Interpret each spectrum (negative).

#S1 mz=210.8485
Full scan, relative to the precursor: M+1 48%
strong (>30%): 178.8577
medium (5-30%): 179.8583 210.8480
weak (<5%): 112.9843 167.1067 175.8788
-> Likely inorganic or metal-containing ion. RT 1814 s. Energy setting: 21.5.

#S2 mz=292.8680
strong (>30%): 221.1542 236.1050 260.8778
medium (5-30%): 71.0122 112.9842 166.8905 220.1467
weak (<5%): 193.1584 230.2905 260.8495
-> Likely inorganic or metal-containing ion. This scan alone may not settle the call. The spectrum may be mixed. RT 1813 s. Energy setting: 21.5.

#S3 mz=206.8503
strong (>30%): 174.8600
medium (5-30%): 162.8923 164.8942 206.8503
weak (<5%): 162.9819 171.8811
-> Likely inorganic or metal-containing ion. The spectrum may be mixed. RT 1814 s. Energy setting: 21.5.

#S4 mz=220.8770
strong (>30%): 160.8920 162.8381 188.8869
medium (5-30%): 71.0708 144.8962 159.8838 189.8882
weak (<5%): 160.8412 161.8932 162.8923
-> Likely inorganic or metal-containing ion. The spectrum may be mixed. RT 1811 s. Energy setting: 21.5.

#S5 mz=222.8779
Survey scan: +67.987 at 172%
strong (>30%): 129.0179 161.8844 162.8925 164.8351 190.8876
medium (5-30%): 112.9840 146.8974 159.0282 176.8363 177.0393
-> Likely inorganic or metal-containing ion. RT 1811 s. Energy setting: 21.5.

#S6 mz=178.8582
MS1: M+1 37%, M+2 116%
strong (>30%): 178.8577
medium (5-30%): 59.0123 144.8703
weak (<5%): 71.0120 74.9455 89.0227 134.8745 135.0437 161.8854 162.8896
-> Likely inorganic or metal-containing ion. This scan alone may not settle the call. RT 1813 s. Energy setting: 21.5.

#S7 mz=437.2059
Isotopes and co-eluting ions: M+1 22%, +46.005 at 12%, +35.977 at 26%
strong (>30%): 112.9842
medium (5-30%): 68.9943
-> Tentative composition C23H30N2NaO5-. This ion alone may not settle the call. RT 1811 s. Energy setting: 21.5.

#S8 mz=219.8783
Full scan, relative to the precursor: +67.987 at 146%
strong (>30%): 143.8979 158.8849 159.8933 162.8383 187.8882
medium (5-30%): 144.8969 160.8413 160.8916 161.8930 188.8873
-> Likely inorganic or metal-containing ion. RT 1811 s. Energy setting: 21.5.

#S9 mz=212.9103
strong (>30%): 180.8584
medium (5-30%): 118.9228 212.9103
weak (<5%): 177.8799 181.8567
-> Likely inorganic or metal-containing ion. The spectrum may be mixed. RT 1816 s. Energy setting: 21.5.

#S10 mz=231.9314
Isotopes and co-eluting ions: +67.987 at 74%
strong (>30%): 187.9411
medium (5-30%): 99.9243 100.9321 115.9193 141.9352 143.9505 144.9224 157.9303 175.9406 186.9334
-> Likely inorganic or metal-containing ion. RT 1814 s. Energy setting: 21.5.

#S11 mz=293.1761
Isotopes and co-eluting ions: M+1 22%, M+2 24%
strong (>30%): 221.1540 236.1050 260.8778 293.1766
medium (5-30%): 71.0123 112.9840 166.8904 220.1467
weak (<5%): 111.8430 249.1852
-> Likely formula C17H26O4 ([M-H]-, ion C17H25O4-). This scan alone may not settle the call. RT 1811 s. Energy setting: 21.5.
Fragment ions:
  293.1766 = C17H25O4- (precursor)
  236.1050 = C13H16O4-•
  221.1540 = C14H21O2- loss of C3H4O2

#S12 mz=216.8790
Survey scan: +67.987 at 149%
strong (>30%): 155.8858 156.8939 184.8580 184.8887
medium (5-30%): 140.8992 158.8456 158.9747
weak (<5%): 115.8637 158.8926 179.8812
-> Likely inorganic or metal-containing ion. RT 1813 s. Energy setting: 21.5.

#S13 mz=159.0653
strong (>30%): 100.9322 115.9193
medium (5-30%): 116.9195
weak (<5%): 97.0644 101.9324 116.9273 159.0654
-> Likely inorganic or metal-containing ion. The spectrum may be mixed. RT 1811 s. Energy setting: 21.5.

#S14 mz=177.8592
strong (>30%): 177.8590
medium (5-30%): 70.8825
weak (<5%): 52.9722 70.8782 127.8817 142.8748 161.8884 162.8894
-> Likely inorganic or metal-containing ion. RT 1811 s. Energy setting: 21.5.

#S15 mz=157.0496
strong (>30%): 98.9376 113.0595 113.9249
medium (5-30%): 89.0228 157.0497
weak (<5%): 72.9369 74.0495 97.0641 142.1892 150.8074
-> Likely inorganic or metal-containing ion. This scan alone may not settle the call. The spectrum may be mixed. RT 1812 s. Energy setting: 21.5.

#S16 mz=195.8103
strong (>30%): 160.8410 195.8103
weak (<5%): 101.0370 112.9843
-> Likely inorganic or metal-containing ion. RT 1815 s. Energy setting: 21.5.

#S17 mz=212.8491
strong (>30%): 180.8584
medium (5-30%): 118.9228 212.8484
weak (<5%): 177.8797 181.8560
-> Likely inorganic or metal-containing ion. RT 1814 s. Energy setting: 21.5.

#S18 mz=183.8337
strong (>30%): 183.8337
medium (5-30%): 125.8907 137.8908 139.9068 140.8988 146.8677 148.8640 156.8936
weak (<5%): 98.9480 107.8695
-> Likely inorganic or metal-containing ion. RT 1817 s. Energy setting: 21.5.

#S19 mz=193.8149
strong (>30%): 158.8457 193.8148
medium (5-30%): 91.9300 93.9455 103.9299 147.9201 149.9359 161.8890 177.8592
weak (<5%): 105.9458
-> Likely inorganic or metal-containing ion. The spectrum may be mixed. RT 1815 s. Energy setting: 21.5.

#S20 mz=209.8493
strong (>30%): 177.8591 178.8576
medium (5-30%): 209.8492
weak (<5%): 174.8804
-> Likely inorganic or metal-containing ion. RT 1814 s. Energy setting: 21.5.

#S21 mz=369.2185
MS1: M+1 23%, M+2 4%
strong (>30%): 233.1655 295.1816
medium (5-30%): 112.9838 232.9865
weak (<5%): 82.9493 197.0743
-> Tentative composition C22H29N2O3-. This scan alone may not settle the call. RT 1814 s. Energy setting: 21.5.
Fragment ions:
  295.1816 = C19H23N2O- loss of C3H6O2
  233.1655 = C14H21N2O-

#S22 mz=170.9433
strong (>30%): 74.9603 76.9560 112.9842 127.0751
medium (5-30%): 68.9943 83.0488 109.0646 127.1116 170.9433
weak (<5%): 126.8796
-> Likely inorganic or metal-containing ion. The spectrum may be mixed. RT 1812 s. Energy setting: 21.5.

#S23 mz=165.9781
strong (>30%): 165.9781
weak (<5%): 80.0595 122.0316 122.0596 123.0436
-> Likely inorganic or metal-containing ion. This scan alone may not settle the call. RT 1816 s. Energy setting: 21.5.

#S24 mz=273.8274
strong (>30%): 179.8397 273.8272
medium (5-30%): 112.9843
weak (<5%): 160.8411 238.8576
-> Likely inorganic or metal-containing ion. This scan alone may not settle the call. RT 1815 s. Energy setting: 21.5.

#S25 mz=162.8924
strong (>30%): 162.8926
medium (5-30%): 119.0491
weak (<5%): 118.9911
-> Likely inorganic or metal-containing ion. This scan alone may not settle the call. The spectrum may be mixed. RT 1811 s. Energy setting: 21.5.

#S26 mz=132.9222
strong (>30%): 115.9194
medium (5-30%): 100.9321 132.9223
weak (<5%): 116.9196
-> Likely inorganic or metal-containing ion. This scan alone may not settle the call. RT 1814 s. Energy setting: 21.5.

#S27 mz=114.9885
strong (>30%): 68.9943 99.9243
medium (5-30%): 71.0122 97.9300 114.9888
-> Likely inorganic or metal-containing ion. This scan alone may not settle the call. The spectrum may be mixed. RT 1815 s. Energy setting: 21.5.

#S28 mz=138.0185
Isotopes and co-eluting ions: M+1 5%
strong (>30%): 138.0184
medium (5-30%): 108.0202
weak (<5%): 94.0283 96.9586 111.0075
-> Likely inorganic or metal-containing ion. This scan alone may not settle the call. RT 1816 s. Energy setting: 21.5.

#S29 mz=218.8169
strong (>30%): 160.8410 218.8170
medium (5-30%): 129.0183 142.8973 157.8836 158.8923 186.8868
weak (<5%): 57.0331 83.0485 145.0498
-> Likely inorganic or metal-containing ion. RT 1815 s. Energy setting: 21.5.

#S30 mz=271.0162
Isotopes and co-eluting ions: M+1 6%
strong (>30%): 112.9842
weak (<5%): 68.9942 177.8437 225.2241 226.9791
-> Likely inorganic or metal-containing ion. RT 1812 s. Energy setting: 21.5.

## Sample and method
Sample origin: Solanum lycopersicum
MS platform: Thermo Q Exactive Plus Orbitrap
Preparation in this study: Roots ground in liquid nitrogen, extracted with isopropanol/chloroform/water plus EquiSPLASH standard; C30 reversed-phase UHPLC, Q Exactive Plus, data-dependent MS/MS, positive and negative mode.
Strain: Moneymaker
Extract: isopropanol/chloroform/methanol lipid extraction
Method: C30 reversed phase, negative mode
Treatment: hypoxia (48 h waterlogging)
Material: roots
Data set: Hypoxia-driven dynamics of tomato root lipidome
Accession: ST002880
